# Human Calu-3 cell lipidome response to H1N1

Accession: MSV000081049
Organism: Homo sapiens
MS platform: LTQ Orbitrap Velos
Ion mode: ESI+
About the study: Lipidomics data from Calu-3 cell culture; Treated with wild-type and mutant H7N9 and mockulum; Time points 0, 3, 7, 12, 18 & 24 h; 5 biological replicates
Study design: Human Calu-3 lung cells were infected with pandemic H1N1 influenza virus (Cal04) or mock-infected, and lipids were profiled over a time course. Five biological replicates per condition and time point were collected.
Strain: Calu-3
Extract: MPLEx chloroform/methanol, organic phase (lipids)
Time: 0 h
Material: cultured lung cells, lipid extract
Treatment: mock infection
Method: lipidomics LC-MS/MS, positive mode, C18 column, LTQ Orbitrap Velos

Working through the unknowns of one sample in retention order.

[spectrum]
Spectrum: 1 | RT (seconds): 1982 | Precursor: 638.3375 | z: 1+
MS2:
629.5402 [32];
621.3430 [129];
620.2881 [74];
619.3745 [39];
595.3432 [22];
593.7708 [23];
584.3172 [22];
582.2848 [1000] C30H48O7P2+•;
581.3297 [145];
577.5014 [21];
556.2939 [23];
526.1566 [45];
517.4015 [20];
494.2842 [24];
383.2499 [20]
ID: Tentative composition C33H54NO7P2+. Another ion of the same compound would help confirm this. Estimated probability 0.64.

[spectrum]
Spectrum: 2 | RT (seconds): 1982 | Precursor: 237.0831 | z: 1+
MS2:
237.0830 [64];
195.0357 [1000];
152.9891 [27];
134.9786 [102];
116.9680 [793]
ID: Reads as calcium adduct ion (CaC8H21O3S+). Estimated probability 0.93.

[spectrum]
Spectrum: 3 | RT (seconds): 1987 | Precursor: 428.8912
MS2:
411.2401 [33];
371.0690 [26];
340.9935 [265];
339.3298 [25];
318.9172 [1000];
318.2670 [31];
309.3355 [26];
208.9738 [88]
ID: Composition C9H16Cl6O4P+; not identified further. This scan alone may not settle the call.

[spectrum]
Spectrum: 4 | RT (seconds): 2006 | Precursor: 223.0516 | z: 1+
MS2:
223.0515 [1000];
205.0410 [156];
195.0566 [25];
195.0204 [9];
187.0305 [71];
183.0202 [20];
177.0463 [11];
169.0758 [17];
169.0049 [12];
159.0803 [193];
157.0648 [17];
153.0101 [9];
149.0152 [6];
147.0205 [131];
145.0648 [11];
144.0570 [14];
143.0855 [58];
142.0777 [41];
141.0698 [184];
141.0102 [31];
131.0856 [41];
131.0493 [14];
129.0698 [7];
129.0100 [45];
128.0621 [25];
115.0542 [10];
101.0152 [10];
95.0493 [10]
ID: Mass differences fit H2O to 205.0410, CO to 195.0566, 2 H2O to 187.0305. Tentative formulas, best first: C12H12ClO2+, score 0.89. Under C12H12ClO2+: fragments: 205.0410 C12H10ClO+, 195.0566 C11H12ClO+, 195.0204 C10H8ClO2+, 187.0305 C12H8Cl+, 183.0202 C9H8ClO2+, 177.0463 C11H10Cl+, 169.0049 C8H6ClO2+, 159.0803 C11H11O+, 157.0648 C11H9O+, 153.0101 C8H6ClO+, 147.0205 C6H8ClO2+, 145.0648 C10H9O+, 143.0855 C11H11+, 141.0698 C11H9+, 141.0102 C7H6ClO+, 131.0856 C10H11+, 131.0493 C9H7O+, 129.0100 C6H6ClO+, 115.0542 C9H7+, 101.0152 C5H6Cl+, 95.0493 C6H7O+. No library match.

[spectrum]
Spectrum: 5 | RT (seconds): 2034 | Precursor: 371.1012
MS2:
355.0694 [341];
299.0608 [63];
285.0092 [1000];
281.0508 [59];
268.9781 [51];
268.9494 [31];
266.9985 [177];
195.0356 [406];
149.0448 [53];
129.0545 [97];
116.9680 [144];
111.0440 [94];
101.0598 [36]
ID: Reads as siloxane background ion. Estimated probability 0.95.

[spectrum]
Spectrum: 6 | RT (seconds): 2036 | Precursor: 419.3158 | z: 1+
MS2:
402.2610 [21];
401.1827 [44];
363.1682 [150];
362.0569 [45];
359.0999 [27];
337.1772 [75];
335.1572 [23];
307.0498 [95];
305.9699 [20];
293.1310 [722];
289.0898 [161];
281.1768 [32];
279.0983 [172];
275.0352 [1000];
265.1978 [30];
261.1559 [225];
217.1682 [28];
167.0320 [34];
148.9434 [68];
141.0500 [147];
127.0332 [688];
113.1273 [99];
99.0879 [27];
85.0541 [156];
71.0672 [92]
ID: Composition C26H43O4+; not identified further. This scan alone may not settle the call. Much of the strong signal is not assigned to this ion.

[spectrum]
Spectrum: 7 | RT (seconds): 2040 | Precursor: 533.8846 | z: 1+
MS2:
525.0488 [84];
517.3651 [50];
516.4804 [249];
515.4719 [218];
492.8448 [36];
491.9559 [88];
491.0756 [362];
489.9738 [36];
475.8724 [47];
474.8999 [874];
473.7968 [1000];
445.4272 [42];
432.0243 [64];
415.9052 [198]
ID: Reads as inorganic or metal-containing ion. This scan alone may not settle the call. Estimated probability 0.78.

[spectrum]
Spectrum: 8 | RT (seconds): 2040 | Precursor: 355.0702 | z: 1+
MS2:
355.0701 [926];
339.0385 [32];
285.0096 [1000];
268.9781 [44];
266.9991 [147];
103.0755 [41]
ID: Reads as siloxane background ion. Estimated probability 0.95.

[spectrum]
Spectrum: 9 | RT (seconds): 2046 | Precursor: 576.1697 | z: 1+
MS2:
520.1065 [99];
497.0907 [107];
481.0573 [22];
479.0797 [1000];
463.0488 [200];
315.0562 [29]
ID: Tentative formulas, best first: C25H31NNaO13+, score 0.65. Top candidate: [M+Na]+ of C25H31NO13. Under C25H31NNaO13+: fragments: 520.1065 C21H23NNaO13+, 463.0488 C18H16NaO13+. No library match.

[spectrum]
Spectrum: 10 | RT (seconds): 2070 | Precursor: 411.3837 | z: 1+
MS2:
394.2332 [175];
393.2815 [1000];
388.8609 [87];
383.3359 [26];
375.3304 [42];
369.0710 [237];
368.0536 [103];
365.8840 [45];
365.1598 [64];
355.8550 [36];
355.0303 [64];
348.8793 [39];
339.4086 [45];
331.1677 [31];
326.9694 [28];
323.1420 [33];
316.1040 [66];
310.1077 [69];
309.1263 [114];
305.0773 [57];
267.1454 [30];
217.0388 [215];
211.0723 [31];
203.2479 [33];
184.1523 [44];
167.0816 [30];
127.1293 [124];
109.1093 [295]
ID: Tentative composition C26H51O3+. This scan alone may not settle the call. Much of the strong signal is not assigned to this ion.

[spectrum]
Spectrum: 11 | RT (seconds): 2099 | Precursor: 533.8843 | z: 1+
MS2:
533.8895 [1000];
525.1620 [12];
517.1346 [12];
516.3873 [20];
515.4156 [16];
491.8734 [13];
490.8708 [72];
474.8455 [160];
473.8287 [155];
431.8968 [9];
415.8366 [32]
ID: Reads as inorganic or metal-containing ion. Estimated probability 0.65.

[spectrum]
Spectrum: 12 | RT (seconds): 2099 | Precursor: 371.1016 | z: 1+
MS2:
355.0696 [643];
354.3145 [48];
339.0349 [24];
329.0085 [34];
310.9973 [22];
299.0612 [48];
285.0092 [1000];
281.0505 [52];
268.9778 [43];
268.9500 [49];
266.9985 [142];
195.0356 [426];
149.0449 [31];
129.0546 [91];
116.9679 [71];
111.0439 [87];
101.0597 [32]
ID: Reads as siloxane background ion. Estimated probability 0.95.

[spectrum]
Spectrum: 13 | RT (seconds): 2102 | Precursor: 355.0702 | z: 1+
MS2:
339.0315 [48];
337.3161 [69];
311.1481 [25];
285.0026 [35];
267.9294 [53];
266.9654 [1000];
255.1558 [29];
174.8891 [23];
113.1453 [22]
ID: Reads as siloxane background ion. This scan alone may not settle the call. Estimated probability 0.93.

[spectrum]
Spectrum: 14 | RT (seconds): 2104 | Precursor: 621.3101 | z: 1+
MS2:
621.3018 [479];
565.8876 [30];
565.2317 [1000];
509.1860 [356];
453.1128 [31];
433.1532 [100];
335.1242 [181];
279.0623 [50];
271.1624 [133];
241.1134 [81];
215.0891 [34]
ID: Composition C33H51O7P2+; not identified further. This scan alone may not settle the call.

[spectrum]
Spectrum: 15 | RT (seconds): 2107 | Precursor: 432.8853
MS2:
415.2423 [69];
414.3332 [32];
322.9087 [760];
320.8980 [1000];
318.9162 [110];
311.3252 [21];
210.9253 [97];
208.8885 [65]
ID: Reads as inorganic or metal-containing ion. Estimated probability 0.80.

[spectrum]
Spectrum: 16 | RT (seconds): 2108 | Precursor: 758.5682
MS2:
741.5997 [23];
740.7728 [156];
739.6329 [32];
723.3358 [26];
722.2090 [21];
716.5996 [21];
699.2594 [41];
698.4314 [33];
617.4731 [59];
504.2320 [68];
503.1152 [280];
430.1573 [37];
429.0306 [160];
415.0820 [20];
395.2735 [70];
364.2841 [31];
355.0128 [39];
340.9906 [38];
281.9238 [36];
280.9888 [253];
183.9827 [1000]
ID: Tentative composition C42H81NO8P+. This scan alone may not settle the call. Much of the strong signal is not assigned to this ion.

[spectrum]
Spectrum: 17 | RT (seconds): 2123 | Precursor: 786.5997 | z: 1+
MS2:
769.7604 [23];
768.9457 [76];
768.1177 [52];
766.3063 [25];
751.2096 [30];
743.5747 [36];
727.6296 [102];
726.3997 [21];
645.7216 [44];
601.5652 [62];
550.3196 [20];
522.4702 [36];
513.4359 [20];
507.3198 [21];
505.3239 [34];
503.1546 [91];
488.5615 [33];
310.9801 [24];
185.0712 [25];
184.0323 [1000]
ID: Tentative composition C44H85NO8P+.

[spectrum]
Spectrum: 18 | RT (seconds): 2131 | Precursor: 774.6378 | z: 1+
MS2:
765.5925 [24];
757.5740 [36];
756.6477 [249];
751.7137 [25];
738.7045 [29];
731.5396 [85];
730.6427 [32];
728.3875 [21];
717.5604 [35];
715.4254 [25];
712.4401 [31];
633.4684 [43];
548.5986 [28];
525.2082 [51];
436.3853 [47];
184.9924 [52];
183.9644 [1000] C2H3NO7P+
ID: Tentatively the lipid PC O-36:1 (C44H88NO7P, [M+H]+). Estimated probability 0.56.

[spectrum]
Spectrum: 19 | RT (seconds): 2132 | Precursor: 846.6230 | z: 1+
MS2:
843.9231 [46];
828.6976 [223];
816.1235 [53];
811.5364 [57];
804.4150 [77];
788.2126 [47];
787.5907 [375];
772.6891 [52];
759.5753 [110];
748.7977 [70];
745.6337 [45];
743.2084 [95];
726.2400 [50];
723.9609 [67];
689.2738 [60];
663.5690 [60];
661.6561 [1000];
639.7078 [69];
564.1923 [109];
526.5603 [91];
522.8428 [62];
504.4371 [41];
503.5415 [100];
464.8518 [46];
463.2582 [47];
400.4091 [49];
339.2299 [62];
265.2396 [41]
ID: Tentative composition C46H86NO12+. What was isolated is the M+2 isotope of that ion.
